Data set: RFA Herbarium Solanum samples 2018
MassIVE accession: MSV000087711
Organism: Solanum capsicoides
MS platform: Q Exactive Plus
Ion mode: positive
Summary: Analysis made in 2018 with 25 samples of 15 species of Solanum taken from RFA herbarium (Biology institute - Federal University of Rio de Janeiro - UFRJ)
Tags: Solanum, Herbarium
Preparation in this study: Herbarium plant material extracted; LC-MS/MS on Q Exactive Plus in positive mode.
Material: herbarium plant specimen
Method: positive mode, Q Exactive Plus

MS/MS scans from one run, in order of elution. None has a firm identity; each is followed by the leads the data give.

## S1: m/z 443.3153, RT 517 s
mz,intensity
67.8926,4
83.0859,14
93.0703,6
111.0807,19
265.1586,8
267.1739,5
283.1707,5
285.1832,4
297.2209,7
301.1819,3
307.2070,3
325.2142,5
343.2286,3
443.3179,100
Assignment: Ranked ion formulas (unconfirmed): C28H43O4+ (46% of fragment height). If C28H43O4+: peaks explained: 297.2209 C21H29O+, 267.1739 C19H23O+, 111.0807 C7H11O+, 93.0703 C7H9+, 83.0859 C6H11+.

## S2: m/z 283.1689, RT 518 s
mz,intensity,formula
89.0600,16,
97.0651,12,C6H9O+
114.9615,9,
121.0646,4,C8H9O+
133.0858,11,
147.0803,6,C10H11O+
171.0802,27,C12H11O+
173.0965,4,C12H13O+
175.1113,6,C12H15O+
187.1121,6,C13H15O+ (C6H8O lost)
223.1329,5,
247.1482,4,C19H19+ (2 H2O lost)
265.1595,65,C19H21O+ (H2O lost)
283.1695,100,C19H23O2+ (precursor)
Assignment: Tentatively Androsta-1, 4, 6-triene-3, 17-dione, CC12C=CC(=O)C=C1C=CC1C2CCC2(C)C(=O)CCC12 or a related isomer (C19H22O2, [M+H]+).
Possible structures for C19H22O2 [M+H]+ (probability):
  0.14 Androsta-1, 4, 6-triene-3, 17-dione, CC12C=CC(=O)C=C1C=CC1C2CCC2(C)C(=O)CCC12
  0.04 3-Hydroxy-1-methylestra-1,3,5(10),6-tetraen-17-one, Cc1cc(O)cc2c1C1CCC3(C)C(=O)CCC3C1C=C2
  0.82 something else

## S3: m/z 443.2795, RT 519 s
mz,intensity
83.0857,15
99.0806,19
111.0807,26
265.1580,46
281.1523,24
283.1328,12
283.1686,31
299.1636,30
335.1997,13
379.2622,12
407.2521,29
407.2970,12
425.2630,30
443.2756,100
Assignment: Ranked ion formulas (unconfirmed): C27H39O5+ (69% of fragment height). If C27H39O5+: fragment formulas: 379.2622 C26H35O2+, 299.1636 C19H23O3+, 283.1686 C19H23O2+, 283.1328 C18H19O3+, 265.1580 C19H21O+, 111.0807 C7H11O+, 99.0806 C6H11O+, 83.0857 C6H11+.

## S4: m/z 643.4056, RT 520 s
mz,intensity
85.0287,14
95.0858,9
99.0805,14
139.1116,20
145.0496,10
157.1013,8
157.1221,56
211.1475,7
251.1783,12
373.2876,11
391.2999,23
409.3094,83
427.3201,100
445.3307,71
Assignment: Tentative composition C34H59O11+. Much of the strong signal is not assigned to this ion.

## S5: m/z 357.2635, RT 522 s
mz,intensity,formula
81.0704,23,C6H9+
95.0859,35,C7H11+
123.1169,68,C9H15+
135.1167,26,C10H15+
137.1326,23,C10H17+
165.0907,26,C10H13O2+
167.1065,61,C10H15O2+
185.1172,37,C10H17O3+
291.2316,53,C19H31O2+ (CH6O3 lost)
303.2315,70,C20H31O2+ (3 H2O lost)
309.2419,37,C19H33O3+ (CH4O2 lost)
321.2419,100,C20H33O3+ (2 H2O lost)
339.2530,38,C20H35O4+ (H2O lost)
357.2636,35,C20H37O5+ (precursor)
Assignment: Tentatively Lagochilin, CC1CCC2C(C)(CO)C(O)CCC2(C)C12CCC(CO)(CCO)O2 or a related isomer (C20H36O5, [M+H]+).

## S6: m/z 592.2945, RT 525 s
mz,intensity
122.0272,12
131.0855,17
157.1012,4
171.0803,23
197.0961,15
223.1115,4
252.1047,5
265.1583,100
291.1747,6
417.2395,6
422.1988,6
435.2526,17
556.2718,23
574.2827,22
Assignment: Small ions: 131.0855 C10H11+. Ranked ion formulas (unconfirmed): C31H46NO8S+ (91% of fragment height).

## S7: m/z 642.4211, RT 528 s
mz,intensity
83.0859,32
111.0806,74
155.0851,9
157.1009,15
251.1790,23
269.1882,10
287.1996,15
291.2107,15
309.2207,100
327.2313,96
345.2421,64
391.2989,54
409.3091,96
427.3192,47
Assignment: Small ions: 157.1009 C12H13+, 155.0851 C12H11+, 111.0806 C7H11O+, 83.0859 C6H11+.

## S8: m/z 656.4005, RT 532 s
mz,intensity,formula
99.0806,23,C6H11O+
198.0965,19,C6H16NO6+
241.1943,17,C18H25+
267.1730,30,
321.2574,37,C24H33+
339.2686,23,C24H35O+
349.2519,65,C25H33O+
367.2621,100,
385.2729,66,C25H37O3+
395.2942,32,
413.3059,25,C27H41O3+
423.2884,30,
441.3005,40,
459.3093,100,C28H43O5+
Assignment: Tentative composition C34H58NO11+.

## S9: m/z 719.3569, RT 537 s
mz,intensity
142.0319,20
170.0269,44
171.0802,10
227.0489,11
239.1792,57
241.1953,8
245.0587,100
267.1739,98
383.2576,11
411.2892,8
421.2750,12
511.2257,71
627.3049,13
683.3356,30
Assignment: Mass differences fit 2 H2O to 683.3356.

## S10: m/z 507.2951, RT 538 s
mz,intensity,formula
265.1583,40,C19H21O+
267.1737,9,C19H23O+
281.1533,5,
283.1689,88,C19H23O2+
299.1633,5,C19H23O3+
301.1793,100,C19H25O3+
341.2088,6,
409.2711,5,
425.2701,9,
443.2790,33,C27H39O5+ (CH2O2 + H2O lost)
461.2892,23,C27H41O6+ (CH2O2 lost)
471.2741,8,C28H39O6+ (2 H2O lost)
489.2840,33,C28H41O7+ (H2O lost)
507.2956,25,C28H43O8+ (precursor)
Assignment: Ion C28H43O8+, likely [M+H]+ of C28H42O8; structure open. Class: Steroids and steroid derivatives.

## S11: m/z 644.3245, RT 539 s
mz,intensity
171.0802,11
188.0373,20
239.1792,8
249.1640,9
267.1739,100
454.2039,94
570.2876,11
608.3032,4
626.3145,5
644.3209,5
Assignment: Ranked ion formulas (unconfirmed): C35H50NO8S+ (96% of fragment height).

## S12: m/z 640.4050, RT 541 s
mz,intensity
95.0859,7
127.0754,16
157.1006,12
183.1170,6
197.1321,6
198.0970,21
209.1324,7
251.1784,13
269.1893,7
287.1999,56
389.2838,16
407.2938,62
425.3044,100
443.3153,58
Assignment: Ion formula C34H58NO10+; adduct and structure open. Much of the strong signal is not assigned to this ion.

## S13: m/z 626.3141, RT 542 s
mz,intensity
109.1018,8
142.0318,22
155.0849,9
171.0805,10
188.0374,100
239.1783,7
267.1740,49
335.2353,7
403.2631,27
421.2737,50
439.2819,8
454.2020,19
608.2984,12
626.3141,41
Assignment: No confident match or formula.

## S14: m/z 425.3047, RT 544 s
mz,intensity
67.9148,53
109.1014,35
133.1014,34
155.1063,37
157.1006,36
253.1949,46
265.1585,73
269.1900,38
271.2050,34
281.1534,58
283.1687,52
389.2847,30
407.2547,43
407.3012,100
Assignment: Mass differences fit 2 H2O to 389.2847. Small ions: 155.1063 C9H15O2+, 133.1014 C10H13+, 109.1014 C8H13+.

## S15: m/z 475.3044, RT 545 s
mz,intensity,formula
67.9461,11,
239.1798,5,C18H23+
267.1740,24,C19H23O+
283.1681,6,
285.1844,100,C19H25O2+
299.1635,10,C19H23O3+
301.1803,12,C19H25O3+
303.1945,5,C19H27O3+
315.1581,16,C19H23O4+
331.1529,17,
365.2464,7,C25H33O2+
421.2722,6,
439.2903,10,
457.2942,9,C28H41O5+ (H2O lost)
Assignment: Tentative composition C28H43O6+. Class: Steroids and steroid derivatives.

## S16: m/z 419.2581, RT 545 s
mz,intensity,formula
59.0497,6,C3H7O+
127.0753,9,C7H11O2+
167.0706,6,C9H11O3+
171.0804,9,C12H11O+
197.0968,14,C14H13O+
263.1426,24,C19H19O+
265.1582,19,C19H21O+
315.0866,6,
317.1892,7,C23H25O+
330.1098,19,
359.2375,5,C26H31O+ (C2H4O2 lost)
401.1588,7,
401.2468,21,C28H33O2+ (H2O lost)
419.2577,100,C28H35O3+ (precursor)
Assignment: Tentative composition C28H35O3+.

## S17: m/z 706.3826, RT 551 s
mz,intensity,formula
83.0860,90,C6H11+
95.0859,11,C7H11+
111.0806,30,C7H11O+
113.0962,34,C7H13O+
123.1169,19,C9H15+
141.1271,12,C9H17O+
251.1790,13,C19H23+
253.1951,17,C19H25+
293.2263,12,C22H29+
311.2361,100,C22H31O+
329.2479,40,C22H33O2+
367.1565,38,
393.3147,18,
411.3263,34,C28H43O2+
Assignment: Tentative composition C34H60NO12S+.

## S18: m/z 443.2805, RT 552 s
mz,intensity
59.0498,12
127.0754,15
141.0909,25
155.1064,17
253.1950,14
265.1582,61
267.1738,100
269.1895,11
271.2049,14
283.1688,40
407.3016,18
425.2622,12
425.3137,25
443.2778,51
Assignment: Small ions: 155.1064 C9H15O2+, 141.0909 C8H13O2+, 127.0754 C7H11O2+.

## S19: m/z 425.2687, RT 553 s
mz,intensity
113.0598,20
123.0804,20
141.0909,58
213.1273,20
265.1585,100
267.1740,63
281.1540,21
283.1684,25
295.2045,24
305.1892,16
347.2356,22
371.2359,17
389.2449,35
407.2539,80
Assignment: Small ions: 141.0909 C8H13O2+, 123.0804 C8H11O+, 113.0598 C6H9O2+.

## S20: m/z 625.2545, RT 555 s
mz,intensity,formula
67.9114,19,
97.0650,14,C6H9O+
99.0808,13,C6H11O+
121.0648,26,C8H9O+
127.0753,41,C7H11O2+
201.0546,35,C12H9O3+
251.1790,13,C19H23+
287.2004,15,C19H27O2+
323.0912,18,C19H15O5+
391.2989,36,
409.3097,75,
427.3206,41,
460.1745,24,C27H26NO6+
488.1699,100,C28H26NO7+
Assignment: Ion C36H37N2O8+, likely [M+H]+ of C36H36N2O8; structure open.
Possible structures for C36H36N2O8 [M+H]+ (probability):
  0.04 COc1cc(C=C(Oc2ccc(C=CC(=O)NCCc3ccc(O)cc3)cc2OC)C(=O)NCCc2ccc(O)cc2)ccc1O
  0.04 Grossamide or its isomer, COc1cc(C2Oc3c(OC)cc(C=CC(=O)NCCc4ccc(O)cc4)cc3C2C(=O)NCCc2ccc(O)cc2)ccc1O
  0.04 Cannabisin D, COc1cc(C2c3cc(O)c(OC)cc3C=C(C(=O)NCCc3ccc(O)cc3)C2C(=O)NCCc2ccc(O)cc2)ccc1O
  0.88 something else

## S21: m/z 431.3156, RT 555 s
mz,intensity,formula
75.9764,6,
99.0807,16,C6H11O+
109.1012,10,C8H13+
127.1119,14,C8H15O+
166.8888,6,
239.1789,39,C18H23+
267.1740,100,
269.1527,6,
271.2067,7,
285.1850,44,C19H25O2+
303.1780,6,
395.2962,8,
413.3047,9,C27H41O3+ (H2O lost)
431.3148,58,C27H43O4+ (precursor)
Assignment: Ion formula C27H43O4+; adduct and structure open.

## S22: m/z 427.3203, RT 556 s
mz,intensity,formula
95.0859,14,C7H11+
109.0649,18,C7H9O+
111.0807,28,C7H11O+
127.0753,15,C7H11O2+
157.1007,13,C12H13+
251.1796,16,C19H23+
267.1743,27,C19H23O+
281.2256,28,C21H29+
287.2006,21,C19H27O2+
299.2371,14,C21H31O+
317.2464,15,
391.3014,21,
409.3126,39,
427.3229,100,C28H43O3+ (precursor)
Assignment: Tentative composition C28H43O3+. Class: Steroids and steroid derivatives.

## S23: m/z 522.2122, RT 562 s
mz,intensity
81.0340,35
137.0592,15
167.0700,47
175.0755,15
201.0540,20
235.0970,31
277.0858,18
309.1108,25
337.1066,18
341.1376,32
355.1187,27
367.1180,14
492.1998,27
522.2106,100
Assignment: Small ions: 81.0340 C5H5O+.

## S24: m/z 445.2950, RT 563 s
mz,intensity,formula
95.0858,18,C7H11+
121.1012,9,
139.1117,28,C9H15O+
157.1026,20,
157.1221,100,C9H17O2+
183.1163,13,C14H15+
197.1328,9,C15H17+
209.1324,11,C16H17+
211.1480,16,C16H19+
251.1794,12,C19H23+
253.1942,10,C19H25+
391.2994,11,
409.3102,66,
427.3207,75,
Assignment: Tentative composition C27H41O5+. Another ion of the same compound would help confirm this.

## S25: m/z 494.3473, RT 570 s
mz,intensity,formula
127.0754,6,C7H11O2+
137.0597,6,C8H9O2+
249.1639,8,C19H21+
267.1735,72,C19H23O+
269.1892,7,C19H25O+
285.1843,100,
297.2205,4,
350.1488,7,
423.2885,11,C28H39O3+ (H9NO3 lost)
441.3017,17,
459.3080,9,
477.3205,50,C28H45O6+ (NH3 lost)
Assignment: Ion formula C28H48NO6+; adduct and structure open. Class: Steroids and steroid derivatives.

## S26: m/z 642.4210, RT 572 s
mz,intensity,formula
85.0285,6,C4H5O2+
96.9951,7,
127.0754,14,C7H11O2+
139.1125,6,C9H15O+
140.1076,5,
157.1218,25,C9H17O2+
211.1486,5,C16H19+
353.3382,5,
391.2974,11,
409.3103,30,
427.3202,53,
445.2704,7,
445.3306,100,C28H45O4+
463.3406,8,C28H47O5+
Assignment: Ion C34H60NO10+, likely [M+NH4]+ of C34H56O10; structure open.

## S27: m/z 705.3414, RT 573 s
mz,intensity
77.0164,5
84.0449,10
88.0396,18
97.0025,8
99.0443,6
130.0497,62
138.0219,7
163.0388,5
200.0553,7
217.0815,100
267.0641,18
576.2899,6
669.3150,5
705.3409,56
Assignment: Small ions: 130.0497 C5H8NO3+, 99.0443 C5H7O2+, 88.0396 C3H6NO2+, 84.0449 C4H6NO+. Ranked ion formulas (unconfirmed): C36H53N2O10S+ (90% of fragment height).

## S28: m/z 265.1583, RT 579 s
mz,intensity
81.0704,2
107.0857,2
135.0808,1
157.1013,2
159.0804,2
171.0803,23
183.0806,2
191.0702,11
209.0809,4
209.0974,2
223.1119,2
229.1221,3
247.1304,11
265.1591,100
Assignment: Tentative composition C19H21O+.

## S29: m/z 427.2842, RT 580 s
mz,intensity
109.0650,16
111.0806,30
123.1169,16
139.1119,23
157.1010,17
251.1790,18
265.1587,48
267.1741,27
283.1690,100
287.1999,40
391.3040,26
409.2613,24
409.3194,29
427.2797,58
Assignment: Ranked ion formulas (unconfirmed): C27H39O4+ (80% of fragment height). If C27H39O4+: fragment formulas: 287.1999 C19H27O2+, 283.1690 C19H23O2+, 267.1741 C19H23O+, 265.1587 C19H21O+, 251.1790 C19H23+, 157.1010 C12H13+, 139.1119 C9H15O+, 123.1169 C9H15+, 111.0806 C7H11O+, 109.0650 C7H9O+.
